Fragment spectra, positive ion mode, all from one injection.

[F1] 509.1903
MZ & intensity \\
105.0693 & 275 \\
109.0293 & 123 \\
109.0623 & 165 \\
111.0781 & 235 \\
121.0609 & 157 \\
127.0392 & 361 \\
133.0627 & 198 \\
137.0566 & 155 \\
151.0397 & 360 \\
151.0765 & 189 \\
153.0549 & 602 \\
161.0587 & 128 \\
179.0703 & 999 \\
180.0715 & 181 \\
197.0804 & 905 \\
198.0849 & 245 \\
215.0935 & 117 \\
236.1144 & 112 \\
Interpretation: Ion C21H33O14+, likely [M+H]+ of C21H32O14; structure open. tR 274 s.
Annotated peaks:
- 105.0693 C8H9+
- 109.0293 C6H5O2+
- 127.0392 C6H7O3+
- 151.0397 C8H7O3+
- 153.0549 C8H9O3+
- 179.0703 C10H11O3+
- 197.0804 C10H13O4+

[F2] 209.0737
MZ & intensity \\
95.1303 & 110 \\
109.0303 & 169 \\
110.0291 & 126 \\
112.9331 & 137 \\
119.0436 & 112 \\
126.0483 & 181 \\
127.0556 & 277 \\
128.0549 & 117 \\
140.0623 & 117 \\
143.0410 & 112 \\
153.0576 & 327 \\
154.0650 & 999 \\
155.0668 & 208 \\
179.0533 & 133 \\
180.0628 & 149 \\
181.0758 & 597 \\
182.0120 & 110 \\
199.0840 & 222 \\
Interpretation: Tentative composition C13H9N2O+. This spectrum alone may not be enough to confirm it. tR 284 s.

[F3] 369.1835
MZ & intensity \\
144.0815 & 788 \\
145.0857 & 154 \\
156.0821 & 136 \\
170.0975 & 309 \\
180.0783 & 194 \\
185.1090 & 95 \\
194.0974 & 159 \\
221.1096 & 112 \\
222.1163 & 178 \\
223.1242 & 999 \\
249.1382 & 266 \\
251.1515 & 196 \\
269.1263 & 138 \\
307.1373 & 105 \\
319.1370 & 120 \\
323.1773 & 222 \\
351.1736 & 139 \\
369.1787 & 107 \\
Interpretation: Tentative composition C21H25N2O4+. tR 318 s.

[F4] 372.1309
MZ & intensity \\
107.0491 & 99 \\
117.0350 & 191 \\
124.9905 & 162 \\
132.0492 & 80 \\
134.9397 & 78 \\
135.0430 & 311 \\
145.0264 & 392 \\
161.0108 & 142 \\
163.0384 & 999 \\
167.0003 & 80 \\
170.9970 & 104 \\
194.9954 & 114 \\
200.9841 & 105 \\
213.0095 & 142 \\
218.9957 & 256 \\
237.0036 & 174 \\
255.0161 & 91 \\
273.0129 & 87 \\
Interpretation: Composition C16H22NO9+; not identified further. tR 267 s.

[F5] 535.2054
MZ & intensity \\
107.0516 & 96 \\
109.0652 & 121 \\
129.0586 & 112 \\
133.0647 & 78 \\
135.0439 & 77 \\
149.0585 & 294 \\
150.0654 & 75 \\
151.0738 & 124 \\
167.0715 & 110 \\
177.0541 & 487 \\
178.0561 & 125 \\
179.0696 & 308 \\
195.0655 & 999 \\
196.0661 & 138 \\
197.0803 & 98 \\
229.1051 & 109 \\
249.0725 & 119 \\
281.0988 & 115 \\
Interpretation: Tentative composition C23H35O14+. tR 289 s.
Annotated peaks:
- 109.0652 C7H9O+
- 133.0647 C9H9O+
- 135.0439 C8H7O2+
- 177.0541 C10H9O3+
- 179.0696 C10H11O3+
- 195.0655 C10H11O4+
- 197.0803 C10H13O4+

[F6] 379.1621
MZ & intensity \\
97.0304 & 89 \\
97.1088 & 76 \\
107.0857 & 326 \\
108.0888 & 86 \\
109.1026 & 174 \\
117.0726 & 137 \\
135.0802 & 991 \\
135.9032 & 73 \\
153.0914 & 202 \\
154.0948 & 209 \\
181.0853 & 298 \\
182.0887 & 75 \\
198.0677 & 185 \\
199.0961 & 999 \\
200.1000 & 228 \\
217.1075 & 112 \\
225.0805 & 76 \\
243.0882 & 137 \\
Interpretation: Ion C16H27O10+, likely [M+H]+ of C16H26O10; structure open. tR 283 s.
Annotated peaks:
- 107.0857 C8H11+
- 135.0802 C9H11O+
- 153.0914 C9H13O2+
- 181.0853 C10H13O3+
- 198.0677 C13H10O2+•
- 199.0961 C10H15O4+
- 217.1075 C10H17O5+

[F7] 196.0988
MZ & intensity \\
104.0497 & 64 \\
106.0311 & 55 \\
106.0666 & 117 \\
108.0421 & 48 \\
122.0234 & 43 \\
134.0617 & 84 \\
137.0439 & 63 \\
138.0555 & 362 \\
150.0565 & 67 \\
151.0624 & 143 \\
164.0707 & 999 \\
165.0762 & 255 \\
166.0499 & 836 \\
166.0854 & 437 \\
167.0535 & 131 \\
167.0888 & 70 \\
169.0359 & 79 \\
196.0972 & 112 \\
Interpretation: Ion C10H14NO3+, likely [M+H]+ of C10H13NO3; structure open. tR 313 s.
Annotated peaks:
- 104.0497 C7H6N+ loss of C3H8O3
- 122.0234 C6H4NO2+ loss of C4H10O
- 138.0555 C7H8NO2+ loss of C3H6O
- 151.0624 C8H9NO2+•
- 164.0707 C9H10NO2+ loss of CH4O
- 166.0499 C8H8NO3+ loss of C2H6
- 166.0854 C9H12NO2+ loss of CH2O
- 196.0972 precursor
Candidates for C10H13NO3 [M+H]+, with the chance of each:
- methyl 5-(1-methoxyethyl)pyridine-3-carboxylate, COC(=O)c1cncc(C(C)OC)c1 48%
- none of these 52%

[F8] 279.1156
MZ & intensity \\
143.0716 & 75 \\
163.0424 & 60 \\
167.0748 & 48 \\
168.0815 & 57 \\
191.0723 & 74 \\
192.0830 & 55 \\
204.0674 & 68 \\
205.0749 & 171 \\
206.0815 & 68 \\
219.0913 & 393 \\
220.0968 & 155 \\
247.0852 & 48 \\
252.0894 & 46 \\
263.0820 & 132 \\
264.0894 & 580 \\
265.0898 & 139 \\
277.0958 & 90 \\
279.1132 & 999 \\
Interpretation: Reads as metal adduct ion. tR 315 s.

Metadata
Organism: Psychotria acuminata
Acquired on: impact
Preparation in this study: Plant extracts analysed at 10x, 20x or 100x dilution by LC-MS/MS on a Bruker impact QTOF.
Run details: material: plant extract; dose: 10x dilution
Dataset: Psychotria Plant Extracts
